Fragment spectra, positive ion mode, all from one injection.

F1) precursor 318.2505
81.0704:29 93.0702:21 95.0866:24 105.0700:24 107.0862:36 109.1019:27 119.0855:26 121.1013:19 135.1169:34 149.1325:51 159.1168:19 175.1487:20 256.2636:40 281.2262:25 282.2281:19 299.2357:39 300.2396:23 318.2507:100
Composition C21H33O2+; not identified further. What was isolated is the M+1 isotope of that ion. Estimated probability 0.90. RT = 5.0 min

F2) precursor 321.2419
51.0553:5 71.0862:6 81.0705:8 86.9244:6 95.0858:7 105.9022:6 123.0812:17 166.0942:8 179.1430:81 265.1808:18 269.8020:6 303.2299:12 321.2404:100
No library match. Candidate ion formulas, none certain: C20H33O3+ (45% of fragment height). Under C20H33O3+: fragment formulas: 265.1808 C16H25O3+, 179.1430 C12H19O+, 123.0812 C8H11O+, 95.0858 C7H11+, 81.0705 C6H9+, 71.0862 C5H11+. Losses from the precursor: C4H8 to 265.1808. RT = 5.0 min

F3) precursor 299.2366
69.0707:13[C5H9+] 81.0705:29[C6H9+] 93.0704:16[C7H9+] 95.0859:33[C7H11+] 105.0702:19[C8H9+] 107.0860:18[C8H11+] 109.1013:20[C8H13+] 121.1015:13[C9H13+] 133.1015:18[C10H13+] 135.1169:16[C10H15+] 147.1166:15[C11H15+] 155.0854:21[C12H11+] 157.1007:13[C12H13+] 159.1167:23[C12H15+] 171.1172:16[C13H15+] 185.1321:23[C14H17+] 281.2250:57 299.2367:100[precursor]
Composition C21H31O+; not identified further. Likely class: Steroids and steroid derivatives. Estimated probability 1.00. RT = 4.6 min.
Possible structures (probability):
5beta-pregnan-3,20-dione, CC(=O)C1CCC2C3CCC4CC(=O)CCC4(C)C3CCC12C as [M+H-H2O]+, p=36%
CC(=O)C1CCC2C3C=CC4=CCCCC4(C)C3CCC12C as [M+H]+, p=11%
other, p=53%

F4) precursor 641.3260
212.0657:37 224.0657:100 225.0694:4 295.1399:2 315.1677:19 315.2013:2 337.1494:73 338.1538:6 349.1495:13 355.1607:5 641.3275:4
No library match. Candidate ion formulas, none certain: C29H50N2NaO12+ (86% of fragment height). RT = 5.2 min

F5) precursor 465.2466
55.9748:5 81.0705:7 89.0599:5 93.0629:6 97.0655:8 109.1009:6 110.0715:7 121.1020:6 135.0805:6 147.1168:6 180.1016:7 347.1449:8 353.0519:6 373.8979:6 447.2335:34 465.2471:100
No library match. No formula scored well. Small ions: 147.1168 C11H15+, 135.0805 C9H11O+, 110.0715 C5H8N3+, 109.1009 C8H13+, 97.0655 C6H9O+, 89.0599 C4H9O2+, 81.0705 C6H9+. Possible markers: 110.0715 (histidine immonium), 89.0599 (polyethylene glycol unit). RT = 3.9 min

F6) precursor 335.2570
81.0704:34[C6H9+] 93.0702:28[C7H9+] 95.0861:49[C7H11+] 107.0859:57[C8H11+] 109.1014:56[C8H13+] 121.1013:39[C9H13+] 135.1169:35[C10H15+] 147.1165:52[C11H15+] 149.0961:27[C10H13O+] 149.1324:42[C11H17+] 159.1168:37[C12H15+] 166.0862:45 210.1125:34 255.2100:35 273.2209:28[C19H29O+] 281.2258:62[C21H29+] 299.2358:100 335.2587:63[precursor]
Composition C21H35O3+; not identified further. Likely class: Steroids and steroid derivatives. Estimated probability 1.00. RT = 4.4 min

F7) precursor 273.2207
81.0703:11[C6H9+] 95.0859:12[C7H11+] 105.0704:9[C8H9+] 107.0857:12[C8H11+] 119.0854:9[C9H11+] 121.1012:10[C9H13+] 145.1008:12[C11H13+] 147.1166:12[C11H15+] 159.1166:13[C12H15+] 165.0543:19 173.1323:12[C13H17+] 199.1480:8[C15H19+] 213.1630:13 223.1165:10 232.1220:12 250.1320:11 255.2098:27 273.2212:100[precursor]
Composition C19H29O+; not identified further. Estimated probability 1.00. RT = 4.3 min.
Possible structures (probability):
Androsterone, CC12CCC3C(CCC4CC(O)CCC43C)C1CCC2=O as [M+H-H2O]+, p=48%
5a-Androst-3-en-17-one, CC12CCC3C(CCC4C=CCCC43C)C1CCC2=O as [M+H]+, p=5%
other, p=47%

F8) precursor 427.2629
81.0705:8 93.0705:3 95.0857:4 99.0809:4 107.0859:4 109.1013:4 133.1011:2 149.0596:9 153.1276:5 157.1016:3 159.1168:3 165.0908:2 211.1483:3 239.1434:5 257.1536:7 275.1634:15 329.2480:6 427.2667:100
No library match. No formula scored well. Small ions: 159.1168 C12H15+, 157.1016 C12H13+, 153.1276 C10H17O+, 133.1011 C10H13+, 109.1013 C8H13+, 107.0859 C8H11+, 99.0809 C6H11O+, 95.0857 C7H11+, 93.0705 C7H9+, 81.0705 C6H9+. RT = 4.3 min

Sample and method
Sample origin: Rattus norvegicus
Acquired on: Q Exactive
Study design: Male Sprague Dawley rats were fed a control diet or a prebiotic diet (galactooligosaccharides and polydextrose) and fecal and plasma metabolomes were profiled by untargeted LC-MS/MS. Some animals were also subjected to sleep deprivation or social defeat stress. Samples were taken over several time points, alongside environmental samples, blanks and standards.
Sample: strain: Sprague Dawley; treatment: prebiotic diet (GOS and polydextrose); extract: methanol-water methanol-water (1:1); material: feces; latitude and longitude as deposited: 42.06 N, 87.67 W; time: time point 3; sleep: ad libitum; method: C18 reverse phase, positive mode, Q Exactive
Project: ONR Primary - Stool and Plasma
Keywords: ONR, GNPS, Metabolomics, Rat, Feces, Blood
